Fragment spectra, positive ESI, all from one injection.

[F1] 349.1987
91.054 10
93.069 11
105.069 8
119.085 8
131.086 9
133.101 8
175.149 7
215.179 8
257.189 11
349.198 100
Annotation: Best ion formula, uncertain: C18H30NaO5+. The call may need more than this one scan. Estimated probability 0.75. Observed at 10.9 min.

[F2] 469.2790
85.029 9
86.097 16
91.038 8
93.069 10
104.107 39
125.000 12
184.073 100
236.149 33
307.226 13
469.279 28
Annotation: Losses from the precursor: C6H10O5 to 307.226. Fragments with one fitting formula: 104.107 C5H14NO+, 93.069 C7H9+, 91.038 C3H7O3+, 86.097 C5H12N+, 85.029 C4H5O2+. Often a marker: 104.107 (choline); isomers are possible. Formula: undetermined. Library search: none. Observed at 11.3 min.

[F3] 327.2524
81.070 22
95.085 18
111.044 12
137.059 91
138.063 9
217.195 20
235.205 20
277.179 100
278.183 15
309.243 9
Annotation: Main product ions: 217.195 C16H25+, 137.059 C8H9O2+, 81.070 C6H9+. Composition C19H35O4+; not identified further. Estimated probability 0.99. Observed at 11.7 min.

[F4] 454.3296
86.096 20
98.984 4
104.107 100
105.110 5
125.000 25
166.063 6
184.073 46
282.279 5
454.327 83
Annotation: Main product ions: 125.000 C2H6O4P+, 104.107 C5H14NO+, 86.096 C5H12N+. Likely the lipid LPC O-14:0 (C22H48NO6P, [M+H]+). Estimated probability 0.79. Observed at 11.8 min.

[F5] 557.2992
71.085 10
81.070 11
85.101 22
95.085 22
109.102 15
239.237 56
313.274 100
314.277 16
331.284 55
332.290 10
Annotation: Assigned ions: 331.284 C19H39O4+, 313.274 C19H37O3+, 239.237 C16H31O+, 109.102 C8H13+, 95.085 C7H11+, 85.101 C6H13+. Tentatively the lipid SQMG 16:0 (C25H48O11S, [M+H]+). Estimated probability 0.64. Observed at 12.0 min.

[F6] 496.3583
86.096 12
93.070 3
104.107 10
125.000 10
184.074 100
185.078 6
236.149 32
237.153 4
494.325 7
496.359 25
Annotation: Fragments with one fitting formula: 104.107 C5H14NO+, 86.096 C5H12N+. Formula: undetermined. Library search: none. Observed at 12.2 min.

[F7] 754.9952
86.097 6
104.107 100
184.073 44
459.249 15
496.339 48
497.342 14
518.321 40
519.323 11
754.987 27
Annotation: Fragments with one fitting formula: 104.107 C5H14NO+, 86.097 C5H12N+. Often a marker: 104.107 (choline); isomers are possible. Formula: undetermined. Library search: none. Observed at 12.8 min.

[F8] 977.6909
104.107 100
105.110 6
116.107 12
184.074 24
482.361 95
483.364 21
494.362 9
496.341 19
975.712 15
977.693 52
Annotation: Fragments with one fitting formula: 116.107 C6H14NO+, 104.107 C5H14NO+. Often a marker: 104.107 (choline); isomers are possible. Formula: undetermined. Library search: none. Observed at 13.1 min.

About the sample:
Species: Orbicella faveolata
MS platform: impact II
Preparation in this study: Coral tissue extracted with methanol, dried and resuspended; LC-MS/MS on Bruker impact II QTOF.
This injection: time: Winter; health: healthy (SCTLD absent); setting: ECA; material: coral tissue extract
Data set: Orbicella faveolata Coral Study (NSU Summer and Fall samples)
